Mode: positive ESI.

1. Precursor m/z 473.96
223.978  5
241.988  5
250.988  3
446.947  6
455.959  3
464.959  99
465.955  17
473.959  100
Reads as inorganic or metal-containing ion. Confidence 0.80. Retention 42.9 min.

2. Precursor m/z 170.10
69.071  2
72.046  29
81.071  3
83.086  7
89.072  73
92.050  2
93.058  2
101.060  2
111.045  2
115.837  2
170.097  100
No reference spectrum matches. No confident formula. Small ions: 83.086 C6H11+. Retention 42.9 min.

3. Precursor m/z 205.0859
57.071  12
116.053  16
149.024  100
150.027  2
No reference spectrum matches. No confident formula. Retention 42.9 min.

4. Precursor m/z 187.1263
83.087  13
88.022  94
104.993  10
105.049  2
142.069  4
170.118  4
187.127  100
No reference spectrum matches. No confident formula. Small ions: 83.087 C6H11+. Retention 42.9 min.

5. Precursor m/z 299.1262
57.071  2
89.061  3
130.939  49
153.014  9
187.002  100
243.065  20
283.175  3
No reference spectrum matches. No confident formula. Retention 42.9 min.

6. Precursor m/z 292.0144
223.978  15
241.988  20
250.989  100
Reads as inorganic or metal-containing ion. Confidence 0.80. Retention 42.9 min.

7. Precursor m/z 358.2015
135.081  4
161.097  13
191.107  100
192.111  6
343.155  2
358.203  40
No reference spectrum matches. No confident formula. Retention 43.0 min.

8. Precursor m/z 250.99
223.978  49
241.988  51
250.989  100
Reads as inorganic or metal-containing ion. Confidence 0.80. Retention 43.0 min.

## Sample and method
Species: Avena barbata
Instrument: Q Exactive
Preparation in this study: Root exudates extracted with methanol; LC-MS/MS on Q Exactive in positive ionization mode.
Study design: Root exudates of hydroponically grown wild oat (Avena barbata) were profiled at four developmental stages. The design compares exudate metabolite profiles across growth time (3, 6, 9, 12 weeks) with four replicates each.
Time: 6 weeks
Method: positive mode, MS/MS, Q Exactive
Setting: hydroponic culture
Material: root exudate
Extract: methanol
Project: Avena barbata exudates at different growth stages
Tags: Plant exudates, LCMS, Avena
